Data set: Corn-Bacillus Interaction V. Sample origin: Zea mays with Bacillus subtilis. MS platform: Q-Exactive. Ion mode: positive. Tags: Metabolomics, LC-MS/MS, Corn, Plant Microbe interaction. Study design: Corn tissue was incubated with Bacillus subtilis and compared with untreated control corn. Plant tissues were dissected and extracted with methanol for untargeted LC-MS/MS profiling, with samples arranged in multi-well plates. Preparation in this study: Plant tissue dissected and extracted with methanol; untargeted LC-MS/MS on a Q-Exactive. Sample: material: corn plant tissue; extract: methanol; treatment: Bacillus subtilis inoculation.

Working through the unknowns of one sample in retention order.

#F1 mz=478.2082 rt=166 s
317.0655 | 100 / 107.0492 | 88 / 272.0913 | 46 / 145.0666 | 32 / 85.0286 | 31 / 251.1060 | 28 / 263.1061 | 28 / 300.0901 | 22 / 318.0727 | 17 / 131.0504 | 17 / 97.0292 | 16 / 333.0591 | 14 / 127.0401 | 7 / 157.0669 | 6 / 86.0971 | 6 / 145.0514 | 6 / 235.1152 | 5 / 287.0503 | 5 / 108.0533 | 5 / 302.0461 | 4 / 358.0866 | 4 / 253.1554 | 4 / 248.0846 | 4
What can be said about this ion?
Small ions: 107.0492 C7H7O+, 97.0292 C5H5O2+, 86.0971 C5H12N+, 85.0286 C4H5O2+.

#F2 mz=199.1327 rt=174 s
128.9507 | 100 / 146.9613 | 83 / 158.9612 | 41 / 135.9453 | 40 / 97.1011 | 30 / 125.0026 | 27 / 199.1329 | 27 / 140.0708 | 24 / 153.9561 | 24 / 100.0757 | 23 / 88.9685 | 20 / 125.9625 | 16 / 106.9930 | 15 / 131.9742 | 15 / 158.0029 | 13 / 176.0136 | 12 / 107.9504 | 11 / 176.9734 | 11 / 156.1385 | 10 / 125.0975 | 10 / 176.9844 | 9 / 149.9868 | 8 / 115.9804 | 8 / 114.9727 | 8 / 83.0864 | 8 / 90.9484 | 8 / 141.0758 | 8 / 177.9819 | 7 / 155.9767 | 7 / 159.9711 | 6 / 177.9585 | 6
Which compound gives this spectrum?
Best ion formula, uncertain: C11H19O3+. The call may need more than this one scan. Some main peaks are unassigned, so the spectrum may be mixed.

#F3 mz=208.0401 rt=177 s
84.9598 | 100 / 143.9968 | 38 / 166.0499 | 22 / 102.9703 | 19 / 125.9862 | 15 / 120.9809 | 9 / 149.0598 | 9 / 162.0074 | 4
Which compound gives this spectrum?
Probably not a sample metabolite as such: calcium adduct ion, CaC7H10N3O2+. A better scan would help confirm this.

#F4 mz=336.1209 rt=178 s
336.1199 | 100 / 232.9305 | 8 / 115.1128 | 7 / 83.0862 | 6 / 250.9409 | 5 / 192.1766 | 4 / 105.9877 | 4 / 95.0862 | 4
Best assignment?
Composition C18H19NNaO4+; not identified further. This ion alone may not settle the call.

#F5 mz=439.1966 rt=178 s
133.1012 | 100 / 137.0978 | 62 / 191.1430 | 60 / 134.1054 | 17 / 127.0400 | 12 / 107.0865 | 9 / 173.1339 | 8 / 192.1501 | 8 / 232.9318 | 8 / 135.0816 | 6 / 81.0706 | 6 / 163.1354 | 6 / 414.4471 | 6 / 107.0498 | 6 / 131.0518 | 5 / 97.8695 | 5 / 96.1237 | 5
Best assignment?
Best ion formula, uncertain: C22H31O9+. This ion alone may not settle the call.
Peak assignments: 81.0706: C6H9+; 107.0498: C7H7O+; 107.0865: C8H11+; 127.0400: C6H7O3+; 133.1012: C10H13+; 191.1430: C13H19O+

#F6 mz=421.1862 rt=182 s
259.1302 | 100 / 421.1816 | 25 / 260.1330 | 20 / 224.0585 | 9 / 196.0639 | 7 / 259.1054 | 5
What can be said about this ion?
Best ion formula, uncertain: C22H29O8+. This ion alone may not settle the call. Some main peaks are unassigned, so the spectrum may be mixed.

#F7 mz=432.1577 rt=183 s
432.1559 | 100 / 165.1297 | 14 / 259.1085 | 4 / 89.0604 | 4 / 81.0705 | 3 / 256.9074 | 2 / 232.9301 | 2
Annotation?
Small ions: 89.0604 C4H9O2+, 81.0705 C6H9+. Possible markers: 89.0604 (polyethylene glycol unit).

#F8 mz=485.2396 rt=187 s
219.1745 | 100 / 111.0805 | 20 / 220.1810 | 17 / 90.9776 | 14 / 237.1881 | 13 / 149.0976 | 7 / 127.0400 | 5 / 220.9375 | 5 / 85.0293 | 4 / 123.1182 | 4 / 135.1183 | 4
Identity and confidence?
Ion C24H37O10+, likely [M+H]+ of C24H36O10; structure open. A better scan would help confirm this.
Peak assignments: 85.0293: C4H5O2+; 111.0805: C7H11O+; 127.0400: C6H7O3+; 219.1745: C15H23O+
